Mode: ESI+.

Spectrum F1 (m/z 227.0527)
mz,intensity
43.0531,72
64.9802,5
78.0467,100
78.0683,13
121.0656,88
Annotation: Best ion formula, uncertain: C8H12NaO6+. This scan alone may not settle the call. Elutes at 1.0 min.

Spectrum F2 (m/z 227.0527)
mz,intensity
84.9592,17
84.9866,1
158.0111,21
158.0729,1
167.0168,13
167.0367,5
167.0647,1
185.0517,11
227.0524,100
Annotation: Best ion formula, uncertain: C8H12NaO6+. This scan alone may not settle the call. Elutes at 1.0 min.

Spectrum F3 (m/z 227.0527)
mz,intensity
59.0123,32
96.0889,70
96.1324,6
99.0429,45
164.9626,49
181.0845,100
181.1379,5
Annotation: Best ion formula, uncertain: C8H12NaO6+. This scan alone may not settle the call. Some main peaks are unassigned, so the spectrum may be mixed. Elutes at 1.0 min.

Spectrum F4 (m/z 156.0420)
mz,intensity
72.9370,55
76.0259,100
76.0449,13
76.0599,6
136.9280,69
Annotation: Composition C3H11NO4P+; not identified further. This scan alone may not settle the call. Some main peaks are unassigned, so the spectrum may be mixed. Elutes at 1.0 min.

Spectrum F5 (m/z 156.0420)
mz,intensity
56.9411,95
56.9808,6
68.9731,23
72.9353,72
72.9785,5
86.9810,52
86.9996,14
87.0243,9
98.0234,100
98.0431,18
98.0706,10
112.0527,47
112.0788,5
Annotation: Losses from the precursor: CO2 to 112.0527. Composition C3H11NO4P+; not identified further. This scan alone may not settle the call. Some main peaks are unassigned, so the spectrum may be mixed. Elutes at 1.0 min.

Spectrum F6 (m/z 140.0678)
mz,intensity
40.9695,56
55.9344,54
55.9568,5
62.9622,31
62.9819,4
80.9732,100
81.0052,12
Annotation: Reads as inorganic or metal-containing ion. This scan alone may not settle the call. Estimated probability 0.77. Elutes at 1.1 min.

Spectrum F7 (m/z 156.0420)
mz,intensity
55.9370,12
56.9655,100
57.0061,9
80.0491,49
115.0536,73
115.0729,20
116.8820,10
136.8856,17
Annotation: Best ion formula, uncertain: C3H11NO4P+. This scan alone may not settle the call. Some main peaks are unassigned, so the spectrum may be mixed. Elutes at 1.1 min.

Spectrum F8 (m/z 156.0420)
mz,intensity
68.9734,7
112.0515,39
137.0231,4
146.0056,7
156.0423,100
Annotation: Losses from the precursor: CO2 to 112.0515. Composition C3H11NO4P+; not identified further. This scan alone may not settle the call. Estimated probability 0.98. Elutes at 1.1 min.

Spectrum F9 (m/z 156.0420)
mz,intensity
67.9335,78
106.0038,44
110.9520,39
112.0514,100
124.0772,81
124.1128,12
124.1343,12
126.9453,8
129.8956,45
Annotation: Losses from the precursor: CO2 to 112.0514. Composition C3H11NO4P+; not identified further. This scan alone may not settle the call. Some main peaks are unassigned, so the spectrum may be mixed. Elutes at 1.1 min.

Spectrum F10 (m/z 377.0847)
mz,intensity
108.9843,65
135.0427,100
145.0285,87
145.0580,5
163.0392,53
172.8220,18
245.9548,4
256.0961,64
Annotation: Composition C16H18NaO9+; not identified further. Elutes at 1.1 min.

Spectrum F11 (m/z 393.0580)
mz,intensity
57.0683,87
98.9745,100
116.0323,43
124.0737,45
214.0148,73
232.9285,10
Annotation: Best ion formula, uncertain: C16H18KO9+. Another ion of the same compound would help confirm this. Some main peaks are unassigned, so the spectrum may be mixed. Elutes at 1.1 min.

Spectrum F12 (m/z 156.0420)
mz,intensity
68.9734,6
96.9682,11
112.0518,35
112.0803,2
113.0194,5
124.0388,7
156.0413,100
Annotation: Losses from the precursor: CO2 to 112.0518, C3H9N to 96.9682. Composition C3H11NO4P+; not identified further. This scan alone may not settle the call. Estimated probability 0.98. Elutes at 1.1 min.

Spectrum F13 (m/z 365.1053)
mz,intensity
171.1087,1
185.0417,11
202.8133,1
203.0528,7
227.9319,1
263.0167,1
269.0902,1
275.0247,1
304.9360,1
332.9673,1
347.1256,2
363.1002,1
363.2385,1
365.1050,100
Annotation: Losses from the precursor: C6H10O5 to 203.0528, C6H12O6 to 185.0417. Likely formula C12H22O11 ([M+Na]+, ion C12H22NaO11+). Estimated probability 0.70. Elutes at 1.3 min.

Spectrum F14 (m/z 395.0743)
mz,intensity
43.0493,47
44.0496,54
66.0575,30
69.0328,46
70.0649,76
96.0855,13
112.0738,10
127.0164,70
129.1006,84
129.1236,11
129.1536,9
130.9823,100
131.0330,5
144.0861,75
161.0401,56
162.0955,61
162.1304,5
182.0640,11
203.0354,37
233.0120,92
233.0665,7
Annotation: Small ions: 70.0649 C4H8N+, 44.0496 C2H6N+. No confident formula. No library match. Elutes at 1.3 min.

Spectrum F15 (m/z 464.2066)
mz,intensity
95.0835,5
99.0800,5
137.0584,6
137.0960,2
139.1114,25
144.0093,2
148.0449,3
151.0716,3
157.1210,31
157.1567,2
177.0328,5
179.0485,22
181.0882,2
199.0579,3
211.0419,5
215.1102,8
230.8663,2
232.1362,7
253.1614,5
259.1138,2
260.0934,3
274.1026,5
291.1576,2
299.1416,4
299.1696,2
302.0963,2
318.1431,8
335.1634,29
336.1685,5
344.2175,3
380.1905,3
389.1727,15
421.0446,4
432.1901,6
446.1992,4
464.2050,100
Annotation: Losses from the precursor: C2H5NO2 to 389.1727, C5H7NO3 to 335.1634. Likely formula C19H33N3O8S ([M+H]+, ion C19H34N3O8S+). Likely class: Carboxylic acids and derivatives. Estimated probability 0.77. Elutes at 1.4 min.
Structure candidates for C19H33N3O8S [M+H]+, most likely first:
- GSHNA, CCCCCC1OC(O)CC1SCC(NC(=O)CCC(N)C(=O)O)C(=O)NCC(=O)O (0.22)
- CCCCCC(=O)C(CCO)SCC(NC(=O)CCC(N)C(=O)O)C(=O)NCC(=O)O (0.05)
- CCCCCC(=O)CC(CO)SCC(NC(=O)CCC(N)C(=O)O)C(=O)NCC(=O)O (in silico) (0.03)
- other (0.70)

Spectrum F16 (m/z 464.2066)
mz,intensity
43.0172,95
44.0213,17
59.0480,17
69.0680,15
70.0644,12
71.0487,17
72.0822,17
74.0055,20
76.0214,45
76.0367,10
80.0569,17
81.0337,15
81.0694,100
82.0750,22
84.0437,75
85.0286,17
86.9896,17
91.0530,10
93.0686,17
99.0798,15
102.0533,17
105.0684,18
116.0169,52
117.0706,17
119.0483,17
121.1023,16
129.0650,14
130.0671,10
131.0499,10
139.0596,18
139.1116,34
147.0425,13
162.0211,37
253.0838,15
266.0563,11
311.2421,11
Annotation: Likely formula C19H33N3O8S ([M+H]+, ion C19H34N3O8S+). This scan alone may not settle the call. Estimated probability 0.71. Elutes at 1.4 min.
Structure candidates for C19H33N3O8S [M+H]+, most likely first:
- GSHNA, CCCCCC1OC(O)CC1SCC(NC(=O)CCC(N)C(=O)O)C(=O)NCC(=O)O (0.16)
- CCCCCC(=O)C(CCO)SCC(NC(=O)CCC(N)C(=O)O)C(=O)NCC(=O)O (0.04)
- other (0.80)

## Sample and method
Organism: Thapsia garganica
Preparation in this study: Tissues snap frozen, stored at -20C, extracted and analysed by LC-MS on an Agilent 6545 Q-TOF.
Data set: Thapsia Chemical Defense
